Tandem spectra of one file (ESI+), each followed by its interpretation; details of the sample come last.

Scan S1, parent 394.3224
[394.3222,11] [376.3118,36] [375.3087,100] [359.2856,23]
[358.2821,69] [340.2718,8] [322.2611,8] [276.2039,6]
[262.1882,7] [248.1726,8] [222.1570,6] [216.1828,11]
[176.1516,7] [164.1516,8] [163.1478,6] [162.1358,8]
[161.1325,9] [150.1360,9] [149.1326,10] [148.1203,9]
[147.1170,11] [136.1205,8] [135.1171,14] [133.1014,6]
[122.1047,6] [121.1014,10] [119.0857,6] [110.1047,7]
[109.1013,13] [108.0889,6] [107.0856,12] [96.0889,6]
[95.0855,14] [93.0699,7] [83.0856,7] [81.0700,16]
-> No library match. No formula scored well. By mass alone: 161.1325 C12H17+, 149.1326 C11H17+, 147.1170 C11H15+, 135.1171 C10H15+, 133.1014 C10H13+, 121.1014 C9H13+, 119.0857 C9H11+, 109.1013 C8H13+, 107.0856 C8H11+, 95.0855 C7H11+, 93.0699 C7H9+, 83.0856 C6H11+, 81.0700 C6H9+. RT = 234 s

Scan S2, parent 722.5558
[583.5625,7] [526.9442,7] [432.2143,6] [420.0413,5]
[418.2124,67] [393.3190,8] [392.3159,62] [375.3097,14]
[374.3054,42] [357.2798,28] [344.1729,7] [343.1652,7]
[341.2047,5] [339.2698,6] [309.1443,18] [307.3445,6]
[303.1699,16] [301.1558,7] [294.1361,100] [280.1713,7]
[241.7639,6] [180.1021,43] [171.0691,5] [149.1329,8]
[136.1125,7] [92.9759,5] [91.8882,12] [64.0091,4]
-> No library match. No formula scored well. By mass alone: 149.1329 C11H17+, 136.1125 C9H14N+. RT = 234 s

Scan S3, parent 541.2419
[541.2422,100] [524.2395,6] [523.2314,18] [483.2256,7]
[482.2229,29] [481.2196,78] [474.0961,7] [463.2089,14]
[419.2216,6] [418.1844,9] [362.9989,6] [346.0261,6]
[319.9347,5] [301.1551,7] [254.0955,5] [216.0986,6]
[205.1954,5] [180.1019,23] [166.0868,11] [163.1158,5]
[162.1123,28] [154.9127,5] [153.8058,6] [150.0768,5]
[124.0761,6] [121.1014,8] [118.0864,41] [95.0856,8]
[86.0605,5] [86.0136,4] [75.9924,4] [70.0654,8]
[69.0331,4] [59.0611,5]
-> The ion is C28H38NaO9+. Another ion of the same compound would help confirm this. RT = 239 s

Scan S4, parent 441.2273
[423.2173,16](C26H31O5+ (loss of H2O)) [363.1951,18](C24H27O3+ (loss of C2H6O3)) [339.1964,15](C22H27O3+ (loss of C4H6O3)) [231.1382,15](C15H19O2+)
[213.1284,15](C15H17O+) [207.0918,41] [199.1488,13](C15H19+) [187.1125,13](C13H15O+)
[185.1330,36](C14H17+) [185.0967,15](C13H13O+) [180.1022,15] [173.0965,17](C12H13O+)
[171.1171,20](C13H15+) [161.0963,13](C11H13O+) [159.1168,20](C12H15+) [159.0809,29](C11H11O+)
[157.1012,17](C12H13+) [147.0808,14](C10H11O+) [145.1014,21](C11H13+) [145.0651,18](C10H9O+)
[140.0686,27] [133.1014,26](C10H13+) [133.0652,13](C9H9O+) [131.0860,18](C10H11+)
[121.1015,21](C9H13+) [114.0915,20] [107.0858,17](C8H11+) [107.0493,18](C7H7O+)
[105.0701,19](C8H9+) [95.0856,32](C7H11+) [95.0492,100](C6H7O+) [93.0700,18](C7H9+)
[91.8898,21] [81.0701,21](C6H9+) [81.0336,17](C5H5O+) [69.0702,14](C5H9+)
-> Best ion formula, uncertain: C26H33O6+. Confidence 0.69. RT = 240 s.
Possible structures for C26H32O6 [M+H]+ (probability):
  CC1(C)OC(=O)C=CC2(C)C1C(O)C(=O)C1(C)C2CCC2(C)C(c3ccoc3)CC3OC321: 0.22
  Deacetylgedunin, CC1(C)C(=O)C=CC2(C)C1CC(O)C1(C)C2CCC2(C)C(c3ccoc3)OC(=O)C3OC321: 0.21
  CC1(C)OC(=O)C=CC2(C)C1CC(=O)C1(C)C2C(O)CC2(C)C(c3ccoc3)CC3OC321: 0.06
  something else: 0.51

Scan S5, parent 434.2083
[311.1399,5](C18H19N2O3+ (loss of C7H9NO)) [310.1304,3] [309.1240,6](C18H17N2O3+ (loss of C7H11NO)) [306.1533,10]
[305.1497,54](C16H21N2O4+ (loss of C9H7N)) [301.1553,3] [293.1292,1] [289.1549,3]
[288.1427,17] [287.1392,100](C16H19N2O3+ (loss of C9H9NO)) [259.1444,5](C15H19N2O2+ (loss of C10H9NO2)) [246.1325,5]
[245.1285,31](C14H17N2O2+ (loss of C11H11NO2)) [243.1491,4](C15H19N2O+ (loss of C10H9NO3)) [242.1177,6](C15H16NO2+ (loss of C10H12N2O2)) [223.0871,2]
[214.1233,2] [207.0919,1] [200.1079,2] [197.1333,2]
[166.0865,2] [164.0708,2] [159.1168,1] [150.0550,2]
[146.0603,10](C9H8NO+) [144.0445,2] [138.0917,2] [131.0690,2]
[130.0655,18](C9H8N+) [124.0760,4](C7H10NO+) [121.1016,2] [107.0856,2]
[105.0702,1] [97.0649,2] [95.0856,2] [81.0700,2]
-> Best ion formula, uncertain: C25H28N3O4+. Confidence 0.76. RT = 242 s

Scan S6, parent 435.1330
[313.1554,4] [311.1388,12](C16H17N5O2+•) [310.1272,14] [309.1237,28]
[305.1490,7] [294.1357,5](C16H16N5O+ (loss of C6H4ClNO)) [288.1428,6] [287.1393,8]
[267.1490,5] [265.1586,6] [247.1482,9] [243.1492,11]
[236.1017,10] [235.0980,68](C14H11N4+) [223.1479,17] [208.0957,11]
[207.0921,100](C14H11N2+) [206.0838,13](C14H10N2+•) [201.0433,10](C8H10ClN2O2+) [198.1368,4]
[197.1331,14](C15H17+) [194.0816,6] [192.0685,6] [190.0654,27](C14H8N+)
[180.0812,27](C13H10N+) [178.0781,5] [171.1170,7](C13H15+) [169.1014,8](C13H13+)
[164.0707,7] [157.1014,9](C12H13+) [153.0699,6](C12H9+) [148.0759,5](C9H10NO+)
[130.0655,15](C9H8N+) [125.0962,5](C8H13O+) [124.0761,7](C7H10NO+) [70.0655,5](C4H8N+)
-> Ion C22H20ClN6O2+, likely [M+H]+ of C22H19ClN6O2; structure open. Confidence 0.78. RT = 249 s

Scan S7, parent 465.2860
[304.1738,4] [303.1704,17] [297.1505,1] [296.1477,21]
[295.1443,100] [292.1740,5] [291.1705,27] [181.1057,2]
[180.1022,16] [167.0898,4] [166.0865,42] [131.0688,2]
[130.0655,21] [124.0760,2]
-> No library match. Tentative formulas, best first: C27H37N4O3+, score 0.49. By mass alone: 130.0655 C9H8N+. RT = 252 s

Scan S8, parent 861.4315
[444.2172,2] [443.2137,28] [442.2104,100] [326.1559,1]
[325.1523,8](C17H22N2NaO3+) [318.1297,3] [317.1262,17](C18H18N2NaO2+) [314.1560,1]
[313.1524,9](C16H22N2NaO3+) [281.1628,1] [203.0880,2] [202.0844,19](C10H13NNaO2+)
[189.0767,4] [188.0686,5](C9H11NNaO2+) [147.0658,2] [146.0580,3]
[130.0656,3]
-> Best ion formula, uncertain: C50H58N6NaO6+. Confidence 0.79. RT = 252 s

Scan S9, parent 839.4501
[420.2268,2] [419.2162,1] [304.1735,3] [303.1704,24](C17H23N2O3+)
[296.1478,17] [295.1443,100](C18H19N2O2+) [294.1363,3] [293.1863,1]
[292.1740,5] [291.1705,38](C16H23N2O3+) [181.1054,1] [180.1022,14](C10H14NO2+)
[168.1022,1] [167.0898,2] [166.0865,37](C9H12NO2+) [131.0688,1]
[130.0655,22](C9H8N+) [124.0761,2]
-> Best ion formula, uncertain: C50H59N6O6+. Another ion of the same compound would help confirm this. Confidence 0.78. RT = 252 s

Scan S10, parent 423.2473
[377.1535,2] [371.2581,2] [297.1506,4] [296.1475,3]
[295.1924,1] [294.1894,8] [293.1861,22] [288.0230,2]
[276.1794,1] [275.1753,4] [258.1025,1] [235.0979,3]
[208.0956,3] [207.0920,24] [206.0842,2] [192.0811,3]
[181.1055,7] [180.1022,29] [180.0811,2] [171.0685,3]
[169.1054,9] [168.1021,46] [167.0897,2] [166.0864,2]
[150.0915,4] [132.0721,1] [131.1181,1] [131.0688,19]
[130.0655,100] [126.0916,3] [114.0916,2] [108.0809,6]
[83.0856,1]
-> Best ion formula, uncertain: C25H32N3O3+. The selected precursor is its M+1 isotope peak. Confidence 0.76. RT = 255 s

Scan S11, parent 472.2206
[472.2208,100](C26H31N3NaO4+ precursor) [466.4506,2] [400.2918,2] [382.3188,4]
[349.1527,2] [348.1400,18] [347.1367,68](C19H20N2NaO3+ (loss of C7H11NO)) [333.1210,3]
[326.1563,7] [325.1523,38](C17H22N2NaO3+ (loss of C9H9NO)) [314.1559,11] [313.1524,65](C16H22N2NaO3+ (loss of C10H9NO))
[303.1469,4](C18H20N2NaO+ (loss of C8H11NO3)) [289.1319,3] [281.1630,4](C16H22N2NaO+ (loss of C10H9NO3)) [221.0659,4]
[203.0879,13] [202.0844,98](C10H13NNaO2+) [190.0850,2] [190.0791,3]
[189.0768,36](C9H12NNaO2+•) [188.0686,32](C9H11NNaO2+) [184.0744,3] [183.0613,2]
[182.0582,3] [165.0910,4] [161.1330,2] [161.0793,4]
[160.0757,37](C10H10NO+) [147.0658,6](C6H11O4+) [146.0579,15](C7H9NNaO+) [142.9389,3]
[123.0804,2] [95.0857,2] [93.0698,3] [81.0700,2]
-> Best ion formula, uncertain: C26H31N3NaO4+. Confidence 0.67. RT = 256 s

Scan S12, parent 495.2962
[491.1318,2] [425.3039,3] [410.3678,2] [326.1581,19]
[325.1549,82](C19H21N2O3+ (loss of C9H18N2O)) [309.0873,3] [304.1743,3] [303.1705,15](C17H23N2O3+ (loss of C11H16N2O))
[301.1552,3] [293.1871,4] [291.1704,19](C16H23N2O3+) [281.0919,3]
[263.0814,3] [210.1434,2] [208.0972,7](C11H14NO3+) [191.1068,3]
[180.1022,19](C10H14NO2+) [168.1020,2] [167.0897,4] [166.0866,23](C9H12NO2+)
[165.0913,8](C10H13O2+) [161.1323,2] [161.0791,5] [160.0758,100](C10H10NO+)
[148.0753,3] [145.1013,2] [135.1167,3] [109.1012,5](C8H13+)
[107.0857,3] [105.0702,3] [99.0805,2] [95.0856,3]
[91.8892,4] [81.0701,5](C6H9+) [69.0702,4] [55.0548,2]
-> Best ion formula, uncertain: C28H39N4O4+. The call may need more than this one scan. Confidence 0.54. RT = 259 s

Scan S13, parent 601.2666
[374.1072,3] [347.1246,4] [289.1547,18](C16H21N2O3+) [272.2511,4]
[255.1476,11] [254.1416,57](C16H18N2O+•) [253.1335,100](C16H17N2O+) [239.1178,15](C15H15N2O+)
[238.1102,8] [229.1339,3] [225.1018,7](C14H13N2O+) [203.9474,3]
[193.0871,3] [166.0865,3] [160.7990,3] [160.0759,11](C10H10NO+)
[124.0873,6](C6H10N3+) [91.8885,6] [81.0338,3] [62.8923,2]
-> Ion C33H37N4O7+, likely [M+H]+ of C33H36N4O7; structure open. This scan alone may not settle the call. Confidence 0.74. RT = 264 s

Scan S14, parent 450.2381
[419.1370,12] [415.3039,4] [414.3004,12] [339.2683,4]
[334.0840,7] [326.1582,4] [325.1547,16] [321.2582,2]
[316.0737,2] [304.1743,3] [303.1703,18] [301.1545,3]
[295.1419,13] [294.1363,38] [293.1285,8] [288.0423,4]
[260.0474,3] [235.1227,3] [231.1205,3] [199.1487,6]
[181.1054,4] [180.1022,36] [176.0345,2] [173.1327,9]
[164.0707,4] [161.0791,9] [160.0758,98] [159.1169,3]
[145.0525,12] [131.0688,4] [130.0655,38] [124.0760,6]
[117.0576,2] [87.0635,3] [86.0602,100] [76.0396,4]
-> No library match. No formula scored well. By mass alone: 173.1327 C13H17+, 130.0655 C9H8N+, 124.0760 C7H10NO+, 86.0602 C4H8NO+. RT = 268 s

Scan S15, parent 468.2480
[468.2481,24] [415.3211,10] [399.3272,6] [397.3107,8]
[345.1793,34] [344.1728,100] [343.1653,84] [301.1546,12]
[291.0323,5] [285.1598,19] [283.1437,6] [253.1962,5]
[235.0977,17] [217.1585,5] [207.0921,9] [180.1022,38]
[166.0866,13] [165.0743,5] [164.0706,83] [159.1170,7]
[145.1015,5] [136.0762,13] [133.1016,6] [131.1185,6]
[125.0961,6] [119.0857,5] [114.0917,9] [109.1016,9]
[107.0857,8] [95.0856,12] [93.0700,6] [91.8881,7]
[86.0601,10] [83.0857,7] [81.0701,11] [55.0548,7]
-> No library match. No formula scored well. By mass alone: 166.0866 C9H12NO2+, 159.1170 C12H15+, 145.1015 C11H13+, 136.0762 C8H10NO+, 133.1016 C10H13+, 131.1185 C6H15N2O+, 125.0961 C8H13O+, 114.0917 C6H12NO+, 109.1016 C8H13+, 107.0857 C8H11+, 95.0856 C7H11+, 93.0700 C7H9+, 86.0601 C4H8NO+, 83.0857 C6H11+, 81.0701 C6H9+, 55.0548 C4H7+. RT = 270 s
